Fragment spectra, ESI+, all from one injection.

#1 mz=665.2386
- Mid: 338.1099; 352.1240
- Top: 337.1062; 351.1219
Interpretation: Candidate ion formulas, none certain: C39H37O10+ (score 0.20, explains 92%). RT 384 s.

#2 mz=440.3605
- Mid: 107.0862 [C8H11+]; 119.0859 [C9H11+]; 141.1653 [C10H21+]; 142.1222; 163.0760 [C10H11O2+]; 195.1241 [C8H19O5+]; 381.1852
- High: 105.0364; 149.0598 [C9H9O2+]; 177.1138 [C8H17O4+]; 180.9885; 215.0239; 283.1778 [C12H27O7+]; 285.0648; 334.0951; 399.0783
- Top: 89.0601 [C4H9O2+]; 133.0859 [C6H13O3+]
Interpretation: Tentative composition C22H50NO7+. RT 385 s.

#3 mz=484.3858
- Mid: 81.0706 [C6H9+]; 105.0331 [C7H5O+]; 141.1631 [C10H21+]; 149.0598 [C9H9O2+]; 185.1914 [C12H25O+]; 273.2441; 283.1715; 401.3061; 419.3213; 423.1806; 429.3042; 461.1851
- High: 85.1023 [C6H13+]; 177.1139 [C8H17O4+]; 327.2010 [C14H31O8+]; 467.3536 [C24H51O8+ loss of NH3]
- Top: 89.0601 [C4H9O2+]; 133.0862 [C6H13O3+]
Interpretation: Likely formula C24H50O8 ([M+NH4]+, ion C24H54NO8+). RT 385 s.
Structure candidates for C24H50O8 [M+NH4]+, most likely first: CCCCCCCCCCOCCOCCOCCOCCOCCOCCOCCO 43%; CCCCCCCCCCC(O)COCCOCCOCCOCCOCCOCCO 4%; none of these 53%

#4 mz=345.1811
- Low: 95.0495; 135.1178; 179.0006; 228.9793; 290.1199
- Mid: 106.0365; 149.0602 [C9H9O2+]; 164.0791; 215.0444 [C7H13NaO4P+]; 233.0567 [C7H15NaO5P+]
- High: 289.1189 [C11H23NaO5P+ loss of C4H8]
- Top: 105.0338 [C7H5O+]; 163.0762 [C10H11O2+]; 345.1814 [C15H31NaO5P+ precursor]
Interpretation: Likely formula C15H31O5P ([M+Na]+, ion C15H31NaO5P+). Likely class: Organic phosphonic acids and derivatives. A better scan would help confirm this. RT 388 s.
Structure candidates for C15H31O5P [M+Na]+, most likely first: butyl 3-dibutoxyphosphorylpropanoate, CCCCOC(=O)CCP(=O)(OCCCC)OCCCC 33%; butyl 2-dibutoxyphosphorylpropanoate, CCCCOC(=O)C(C)P(=O)(OCCCC)OCCCC 5%; none of these 62%

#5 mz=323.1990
- Low: 138.0045; 211.0735 [C7H16O5P+]; 215.0221
- Mid: 109.0061 [C2H6O3P+]; 155.0103 [C3H8O5P+]
- Top: 137.0005 [C3H6O4P+]
Interpretation: Likely butyl 3-dibutoxyphosphorylpropanoate, CCCCOC(=O)CCP(=O)(OCCCC)OCCCC (C15H31O5P, [M+H]+). Likely class: Organic phosphonic acids and derivatives. RT 390 s.
Structure candidates for C15H31O5P [M+H]+, most likely first: butyl 3-dibutoxyphosphorylpropanoate, CCCCOC(=O)CCP(=O)(OCCCC)OCCCC 72%; none of these 28%

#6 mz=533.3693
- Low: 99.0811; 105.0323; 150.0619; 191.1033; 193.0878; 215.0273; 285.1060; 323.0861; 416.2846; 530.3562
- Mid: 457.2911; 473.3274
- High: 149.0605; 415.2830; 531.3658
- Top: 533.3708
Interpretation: Tentative composition C26H54NaO9+. Another ion of the same compound would help confirm this. RT 392 s.

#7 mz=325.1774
- Low: 105.0347 [C7H5O+]; 155.0116
- Mid: 110.9849 [CH4O4P+]; 137.0009 [C3H6O4P+]; 197.0118; 213.0512 [C6H14O6P+]; 215.0236
- High: 98.9844 [H4O4P+]; 138.9792 [C2H4O5P+]
- Top: 156.9902 [C2H6O6P+]
Interpretation: Likely formula C14H29O6P ([M+H]+, ion C14H30O6P+). A better scan would help confirm this. RT 393 s.

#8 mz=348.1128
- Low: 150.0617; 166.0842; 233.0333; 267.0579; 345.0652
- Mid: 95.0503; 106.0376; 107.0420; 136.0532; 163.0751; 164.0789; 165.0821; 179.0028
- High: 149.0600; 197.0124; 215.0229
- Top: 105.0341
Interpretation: No confident match or formula. RT 395 s.

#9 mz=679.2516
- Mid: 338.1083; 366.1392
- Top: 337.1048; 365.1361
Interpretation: Candidate ion formulas, none certain: C40H39O10+ (score 0.12, explains 90%). RT 397 s.

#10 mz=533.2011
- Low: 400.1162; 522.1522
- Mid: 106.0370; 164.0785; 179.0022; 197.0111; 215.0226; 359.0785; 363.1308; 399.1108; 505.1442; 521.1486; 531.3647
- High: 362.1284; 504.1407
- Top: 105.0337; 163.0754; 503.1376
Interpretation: Tentative composition C26H26FN8O4+. The call may need more than this one scan. RT 397 s.
Structure candidates for C26H25FN8O4 [M+H]+, most likely first: C#CCN(Cc1cc2c(=O)[nH]c(C)nc2cc1C)c1ccc(C(=O)NC(CCc2nn[nH]n2)C(=O)O)c(F)c1 50%; none of these 50%

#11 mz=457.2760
- Low: 105.0332; 106.0421; 121.1023 [C9H13+]; 133.0848 [C6H13O3+]; 135.1181 [C10H15+]; 145.0620; 149.0585; 163.0750; 183.1176 [C14H15+]; 215.0206; 247.1293; 291.1602; 313.1609 [C14H26NaO6+]; 334.0927; 397.2960; 454.1949; 455.3367
- Top: 457.2766 [C22H42NaO8+ precursor]
Interpretation: Likely formula C22H42O8 ([M+Na]+, ion C22H42NaO8+). A better scan would help confirm this. RT 399 s.
Structure candidates for C22H42O8 [M+Na]+, most likely first: Bis[2-(2-butoxyethoxy)ethyl] hexandioate, CCCCOCCOCCOC(=O)CCCCC(=O)OCCOCCOCCCC 23%; bis[2-(2-butoxyethoxy)ethyl] 3-methylpentanedioate, CCCCOCCOCCOC(=O)CC(C)CC(=O)OCCOCCOCCCC 3%; bis[2-(2-butoxyethoxy)ethyl] 2,3-dimethylbutanedioate, CCCCOCCOCCOC(=O)C(C)C(C)C(=O)OCCOCCOCCCC 3%; none of these 71%

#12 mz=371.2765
- Low: 105.0700 [C8H9+]; 106.0336; 133.1010 [C10H13+]; 149.0599 [C9H9O2+]; 197.0121; 215.0209; 253.0156
- Mid: 105.0330 [C7H5O+]; 163.0744 [C10H11O2+]
- Top: 371.2764 [C21H39O5+ precursor]
Interpretation: Tentative composition C21H39O5+. The call may need more than this one scan. RT 400 s.

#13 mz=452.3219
- Mid: 89.0602 [C4H9O2+]; 105.0325 [C7H5O+]; 107.0704 [C4H11O3+]; 111.0436 [C6H7O2+]; 145.1221 [C8H17O2+]; 149.0583 [C9H9O2+]; 156.0731; 173.0806 [C8H13O4+]; 215.0229; 217.1068 [C10H17O5+]; 255.1597; 295.0733; 311.0435; 317.1966; 331.1500
- High: 157.0864 [C8H13O3+]; 163.1337 [C8H19O3+]
- Top: 155.0701 [C8H11O3+]
Interpretation: Tentatively Bis[2-(2-butoxyethoxy)ethyl] hexandioate, CCCCOCCOCCOC(=O)CCCCC(=O)OCCOCCOCCCC (C22H42O8, [M+NH4]+). RT 401 s.
Structure candidates for C22H42O8 [M+NH4]+, most likely first: Bis[2-(2-butoxyethoxy)ethyl] hexandioate, CCCCOCCOCCOC(=O)CCCCC(=O)OCCOCCOCCCC 65%; bis[2-[2-(2-methylpropoxy)ethoxy]ethyl] hexanedioate, CC(C)COCCOCCOC(=O)CCCCC(=O)OCCOCCOCC(C)C 5%; none of these 30%

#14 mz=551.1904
- Mid: 105.0336 [C7H5O+]; 150.0629; 193.0855 [C11H13O3+]
- Top: 149.0596 [C9H9O2+]
Interpretation: The ion is C30H31O10+. Likely class: Benzene and substituted derivatives. A better scan would help confirm this. RT 401 s.

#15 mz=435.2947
- Mid: 105.0327 [C7H5O+]; 111.0446 [C6H7O2+]; 145.1222 [C8H17O2+]; 147.1170 [C11H15+]; 149.0597 [C9H9O2+]; 150.0654; 156.0750; 157.0841; 163.0764 [C10H11O2+]; 163.1338 [C8H19O3+]; 215.0238; 217.1067 [C10H17O5+]; 295.0749; 311.0475; 317.1996 [C16H29O6+]; 433.2903
- High: 89.0600 [C4H9O2+]
- Top: 155.0702 [C8H11O3+]
Interpretation: Likely Bis[2-(2-butoxyethoxy)ethyl] hexandioate, CCCCOCCOCCOC(=O)CCCCC(=O)OCCOCCOCCCC (C22H42O8, [M+H]+). RT 402 s.
Structure candidates for C22H42O8 [M+H]+, most likely first: Bis[2-(2-butoxyethoxy)ethyl] hexandioate, CCCCOCCOCCOC(=O)CCCCC(=O)OCCOCCOCCCC 71%; bis[2-[2-(2-methylpropoxy)ethoxy]ethyl] hexanedioate, CC(C)COCCOCCOC(=O)CCCCC(=O)OCCOCCOCC(C)C 5%; none of these 24%

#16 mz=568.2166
- Low: 86.0970; 228.1807
- Mid: 105.0338 [C7H5O+]; 150.0627; 193.0851 [C11H13O3+]; 199.1805; 340.2591
- High: 227.1754
- Top: 149.0595 [C9H9O2+]
Interpretation: Likely formula C30H30O10 ([M+NH4]+, ion C30H34NO10+). Likely class: Benzene and substituted derivatives. A better scan would help confirm this. RT 403 s.
Structure candidates for C30H30O10 [M+NH4]+, most likely first: O=C(OCCOCCOC(=O)c1ccccc1C(=O)OCCOCCOC(=O)c1ccccc1)c1ccccc1 (in silico) 14%; O=C(OCCOCCOC(=O)c1ccc(C(=O)OCCOCCOC(=O)c2ccccc2)cc1)c1ccccc1 (in silico) 5%; none of these 81%

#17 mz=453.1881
- Low: 85.1026 [C6H13+]; 89.0595; 107.0864 [C8H11+]; 133.0877; 149.0598 [C9H9O2+]; 197.0114; 215.0187; 217.1094 [C10H17O5+]; 282.1727; 285.0647; 295.0740; 311.6911; 332.1523
- Mid: 105.0337 [C7H5O+]; 155.0695; 163.0758 [C10H11O2+]; 331.1517
- Top: 453.1872 [C24H30NaO7+ precursor]
Interpretation: Tentative composition C24H30NaO7+. RT 403 s.
Structure candidates for C24H30O7 [M+Na]+, most likely first: CC(COCCOCCOCC(C)OC(=O)c1ccccc1)OC(=O)c1ccccc1 26%; O=C(OCCCOCCOCCOCCCOC(=O)c1ccccc1)c1ccccc1 (in silico) 3%; none of these 71%

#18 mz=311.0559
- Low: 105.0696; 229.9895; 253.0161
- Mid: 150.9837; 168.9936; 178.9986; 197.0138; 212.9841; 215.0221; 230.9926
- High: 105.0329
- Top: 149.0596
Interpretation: No annotation. RT 411 s.

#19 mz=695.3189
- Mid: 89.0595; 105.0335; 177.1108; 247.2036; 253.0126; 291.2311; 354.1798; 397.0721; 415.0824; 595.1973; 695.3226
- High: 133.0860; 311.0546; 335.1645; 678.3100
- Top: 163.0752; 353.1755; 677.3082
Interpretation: Mass differences fit H2O to 677.3082. Small ions: 89.0595 C4H9O2+. Candidate ion formulas, none certain: C37H47N2O11+ (score 0.20, explains 100%); C40H48NaO9+ (score 0.08, explains 100%). RT 411 s.

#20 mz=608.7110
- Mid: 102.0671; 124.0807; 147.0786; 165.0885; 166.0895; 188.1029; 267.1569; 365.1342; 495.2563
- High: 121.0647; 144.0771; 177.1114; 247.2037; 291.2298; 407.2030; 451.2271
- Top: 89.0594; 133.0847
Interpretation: Small ions: 89.0594 C4H9O2+. RT 412 s.

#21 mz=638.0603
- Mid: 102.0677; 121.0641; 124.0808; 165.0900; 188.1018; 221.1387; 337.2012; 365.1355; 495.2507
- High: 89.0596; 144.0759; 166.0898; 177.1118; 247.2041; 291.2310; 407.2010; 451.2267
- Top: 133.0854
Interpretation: Small ions: 89.0596 C4H9O2+. RT 412 s.

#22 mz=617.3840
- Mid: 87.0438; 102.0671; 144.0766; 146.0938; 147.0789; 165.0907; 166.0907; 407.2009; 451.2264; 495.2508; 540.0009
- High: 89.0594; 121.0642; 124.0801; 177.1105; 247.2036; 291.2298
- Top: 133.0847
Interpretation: Small ions: 89.0594 C4H9O2+, 87.0438 C4H7O2+. RT 413 s.

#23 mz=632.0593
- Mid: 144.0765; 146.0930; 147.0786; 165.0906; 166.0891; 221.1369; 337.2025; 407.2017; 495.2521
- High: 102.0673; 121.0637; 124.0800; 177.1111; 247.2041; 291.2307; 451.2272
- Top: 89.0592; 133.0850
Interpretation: Small ions: 89.0592 C4H9O2+. RT 413 s.

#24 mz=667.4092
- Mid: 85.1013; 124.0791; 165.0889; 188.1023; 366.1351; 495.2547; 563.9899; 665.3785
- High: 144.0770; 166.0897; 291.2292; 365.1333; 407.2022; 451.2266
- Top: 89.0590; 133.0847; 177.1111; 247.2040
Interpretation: Small ions: 89.0590 C4H9O2+, 85.1013 C6H13+. RT 413 s.

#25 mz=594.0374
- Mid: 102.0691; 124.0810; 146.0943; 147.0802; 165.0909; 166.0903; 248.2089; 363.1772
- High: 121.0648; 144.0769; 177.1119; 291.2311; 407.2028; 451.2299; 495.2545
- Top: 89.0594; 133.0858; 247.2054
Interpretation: Small ions: 89.0594 C4H9O2+. RT 414 s.

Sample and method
Organism: Homo sapiens
MS platform: maXis
Preparation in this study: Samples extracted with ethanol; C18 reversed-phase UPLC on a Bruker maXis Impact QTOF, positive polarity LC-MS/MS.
This injection: method: C18 RP-UPLC maXis Impact positive mode; clinical group: healthy late preterm infant; material: oral cavity swab
